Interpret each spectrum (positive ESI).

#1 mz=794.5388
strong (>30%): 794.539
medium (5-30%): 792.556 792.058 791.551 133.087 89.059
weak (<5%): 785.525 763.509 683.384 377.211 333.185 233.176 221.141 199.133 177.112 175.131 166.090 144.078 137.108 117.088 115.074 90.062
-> By mass alone: 137.108 C8H13N2+, 89.059 C4H9O2+. Commonly read as 89.059 (polyethylene glycol unit), though other structures fit. RT = 7.9 min

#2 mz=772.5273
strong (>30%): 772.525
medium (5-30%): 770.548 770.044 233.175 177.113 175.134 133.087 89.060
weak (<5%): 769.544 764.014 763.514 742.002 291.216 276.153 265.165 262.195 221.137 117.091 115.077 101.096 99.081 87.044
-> By mass alone: 117.091 C6H13O2+, 101.096 C6H13O+, 99.081 C6H11O+, 89.060 C4H9O2+, 87.044 C4H7O2+. Commonly read as 89.060 (polyethylene glycol unit), though other structures fit. RT = 7.9 min

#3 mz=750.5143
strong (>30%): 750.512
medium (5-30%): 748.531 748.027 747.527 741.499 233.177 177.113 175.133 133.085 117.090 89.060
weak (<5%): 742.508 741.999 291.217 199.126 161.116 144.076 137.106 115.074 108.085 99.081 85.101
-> By mass alone: 144.076 C5H10N3O2+, 99.081 C6H11O+, 85.101 C6H13+. RT = 7.9 min

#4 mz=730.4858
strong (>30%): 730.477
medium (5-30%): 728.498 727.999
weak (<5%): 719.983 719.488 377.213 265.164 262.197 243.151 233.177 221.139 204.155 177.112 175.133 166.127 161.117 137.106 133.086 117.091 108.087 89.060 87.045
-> By mass alone: 161.117 C8H17O3+, 133.086 C6H13O3+, 117.091 C6H13O2+, 89.060 C4H9O2+, 87.045 C4H7O2+. Commonly read as 133.086 (polyethylene glycol unit), 89.060 (polyethylene glycol unit), though other structures fit. RT = 7.9 min

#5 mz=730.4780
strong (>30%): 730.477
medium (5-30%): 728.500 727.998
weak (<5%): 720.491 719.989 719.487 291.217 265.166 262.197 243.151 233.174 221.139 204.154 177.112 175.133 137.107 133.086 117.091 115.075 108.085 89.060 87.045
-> By mass alone: 137.107 C8H13N2+, 133.086 C6H13O3+, 117.091 C6H13O2+, 89.060 C4H9O2+. RT = 7.9 min

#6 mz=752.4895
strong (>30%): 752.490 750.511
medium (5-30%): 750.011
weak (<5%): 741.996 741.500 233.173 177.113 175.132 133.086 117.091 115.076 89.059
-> By mass alone: 133.086 C6H13O3+, 117.091 C6H13O2+. RT = 7.9 min

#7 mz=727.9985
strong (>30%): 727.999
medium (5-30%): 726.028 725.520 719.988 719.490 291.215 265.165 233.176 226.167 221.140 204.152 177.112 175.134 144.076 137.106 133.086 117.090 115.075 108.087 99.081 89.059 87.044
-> By mass alone: 133.086 C6H13O3+, 99.081 C6H11O+, 89.059 C4H9O2+, 87.044 C4H7O2+. Commonly read as 133.086 (polyethylene glycol unit), 89.059 (polyethylene glycol unit), though other structures fit. RT = 7.9 min

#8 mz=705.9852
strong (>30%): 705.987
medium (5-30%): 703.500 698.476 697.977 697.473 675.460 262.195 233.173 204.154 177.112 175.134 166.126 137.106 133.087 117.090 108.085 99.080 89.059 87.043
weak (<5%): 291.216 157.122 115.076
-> By mass alone: 157.122 C9H17O2+, 89.059 C4H9O2+, 87.043 C4H7O2+. Commonly read as 89.059 (polyethylene glycol unit), though other structures fit. RT = 7.9 min

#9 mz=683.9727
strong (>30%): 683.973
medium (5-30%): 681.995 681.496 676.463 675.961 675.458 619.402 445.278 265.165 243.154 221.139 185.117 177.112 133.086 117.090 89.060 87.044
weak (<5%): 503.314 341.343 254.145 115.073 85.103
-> By mass alone: 133.086 C6H13O3+, 89.060 C4H9O2+, 87.044 C4H7O2+. Commonly read as 133.086 (polyethylene glycol unit), 89.060 (polyethylene glycol unit), though other structures fit. RT = 7.9 min

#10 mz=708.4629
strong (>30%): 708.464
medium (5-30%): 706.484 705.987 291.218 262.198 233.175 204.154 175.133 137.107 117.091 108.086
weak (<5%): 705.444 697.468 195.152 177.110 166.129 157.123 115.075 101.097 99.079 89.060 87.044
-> By mass alone: 157.123 C9H17O2+, 137.107 C8H13N2+, 117.091 C6H13O2+, 115.075 C6H11O2+, 89.060 C4H9O2+, 87.044 C4H7O2+. Commonly read as 89.060 (polyethylene glycol unit), though other structures fit. RT = 8.0 min

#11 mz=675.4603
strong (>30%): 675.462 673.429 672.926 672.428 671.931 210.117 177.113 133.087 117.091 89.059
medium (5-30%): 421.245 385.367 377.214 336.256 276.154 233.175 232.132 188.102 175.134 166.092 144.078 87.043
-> By mass alone: 117.091 C6H13O2+, 89.059 C4H9O2+. Commonly read as 89.059 (polyethylene glycol unit), though other structures fit. RT = 8.0 min

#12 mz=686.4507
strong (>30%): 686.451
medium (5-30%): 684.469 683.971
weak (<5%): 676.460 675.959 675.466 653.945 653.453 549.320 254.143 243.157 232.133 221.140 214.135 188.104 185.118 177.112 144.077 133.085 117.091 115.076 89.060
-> By mass alone: 144.077 C5H10N3O2+, 133.085 C6H13O3+, 117.091 C6H13O2+. RT = 8.0 min

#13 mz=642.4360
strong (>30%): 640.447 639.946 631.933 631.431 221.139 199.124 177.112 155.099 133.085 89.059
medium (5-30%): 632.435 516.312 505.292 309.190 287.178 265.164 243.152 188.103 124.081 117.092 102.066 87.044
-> By mass alone: 102.066 C3H8N3O+, 89.059 C4H9O2+, 87.044 C4H7O2+. Commonly read as 89.059 (polyethylene glycol unit), though other structures fit. RT = 8.0 min

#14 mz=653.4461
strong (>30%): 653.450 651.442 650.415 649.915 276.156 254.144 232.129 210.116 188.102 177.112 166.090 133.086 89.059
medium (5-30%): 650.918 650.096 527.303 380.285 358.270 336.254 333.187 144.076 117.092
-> By mass alone: 144.076 C5H10N3O2+, 133.086 C6H13O3+, 89.059 C4H9O2+. Commonly read as 133.086 (polyethylene glycol unit), 89.059 (polyethylene glycol unit), though other structures fit. RT = 8.0 min

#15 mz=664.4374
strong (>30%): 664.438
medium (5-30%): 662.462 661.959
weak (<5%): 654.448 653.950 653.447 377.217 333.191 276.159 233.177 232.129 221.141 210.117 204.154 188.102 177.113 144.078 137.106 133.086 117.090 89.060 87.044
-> By mass alone: 133.086 C6H13O3+, 89.060 C4H9O2+, 87.044 C4H7O2+. Commonly read as 133.086 (polyethylene glycol unit), 89.060 (polyethylene glycol unit), though other structures fit. RT = 8.0 min
